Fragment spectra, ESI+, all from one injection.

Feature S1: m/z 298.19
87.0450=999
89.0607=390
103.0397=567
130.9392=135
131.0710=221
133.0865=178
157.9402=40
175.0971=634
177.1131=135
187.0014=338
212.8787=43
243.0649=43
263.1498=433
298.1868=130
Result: Small ions: 133.0865 C6H13O3+, 89.0607 C4H9O2+, 87.0450 C4H7O2+. Commonly read as 133.0865 (polyethylene glycol unit), 89.0607 (polyethylene glycol unit), though other structures fit. Retention 211 s.

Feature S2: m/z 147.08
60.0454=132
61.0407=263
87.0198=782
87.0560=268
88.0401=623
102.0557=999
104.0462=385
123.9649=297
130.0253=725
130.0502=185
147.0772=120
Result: Not annotated. Retention 227 s.

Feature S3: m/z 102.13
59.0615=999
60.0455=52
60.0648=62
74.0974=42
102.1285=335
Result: No annotation. Retention 261 s.

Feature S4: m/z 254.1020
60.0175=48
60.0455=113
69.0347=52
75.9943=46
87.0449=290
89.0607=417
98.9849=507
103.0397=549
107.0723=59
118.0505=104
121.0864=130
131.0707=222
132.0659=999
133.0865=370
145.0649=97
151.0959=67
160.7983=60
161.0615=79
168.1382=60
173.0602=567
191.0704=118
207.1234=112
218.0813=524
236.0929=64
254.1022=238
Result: Small ions: 132.0659 C5H10NO3+, 121.0864 C5H13O3+, 118.0505 C4H8NO3+, 103.0397 C4H7O3+, 89.0607 C4H9O2+, 87.0449 C4H7O2+, 69.0347 C4H5O+, 60.0455 C2H6NO+. Commonly read as 89.0607 (polyethylene glycol unit), though other structures fit. Retention 262 s.

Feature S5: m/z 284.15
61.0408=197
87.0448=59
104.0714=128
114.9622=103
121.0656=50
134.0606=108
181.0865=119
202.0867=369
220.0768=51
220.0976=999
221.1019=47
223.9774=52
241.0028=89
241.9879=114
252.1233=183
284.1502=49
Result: Small ions: 121.0656 C8H9O+, 104.0714 C4H10NO2+, 87.0448 C4H7O2+. Retention 271 s.

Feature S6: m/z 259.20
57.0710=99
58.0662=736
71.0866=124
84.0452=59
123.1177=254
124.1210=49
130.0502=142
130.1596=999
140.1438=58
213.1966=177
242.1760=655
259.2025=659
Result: Small ions: 130.1596 C8H20N+, 130.0502 C5H8NO3+, 58.0662 C3H8N+, 57.0710 C4H9+. Retention 282 s.

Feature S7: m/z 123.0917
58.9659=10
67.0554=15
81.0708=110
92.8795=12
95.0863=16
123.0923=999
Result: Small ions: 95.0863 C7H11+, 81.0708 C6H9+, 67.0554 C5H7+. Retention 290 s.

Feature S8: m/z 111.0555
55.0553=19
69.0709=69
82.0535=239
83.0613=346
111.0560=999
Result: Small ions: 83.0613 C4H7N2+, 55.0553 C4H7+. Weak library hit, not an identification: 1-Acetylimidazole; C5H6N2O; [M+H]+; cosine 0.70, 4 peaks. Retention 327 s.

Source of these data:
Species: Geodermatophilaceae_bacterium
Mass spectrometer: Q Exactive
Preparation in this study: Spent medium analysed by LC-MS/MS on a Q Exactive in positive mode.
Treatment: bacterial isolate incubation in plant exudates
Material: spent medium
Method: Q Exactive, positive mode, LC-MS/MS
Strain: URHA0031
Dataset: Avena isolates exudates uptake
Accession: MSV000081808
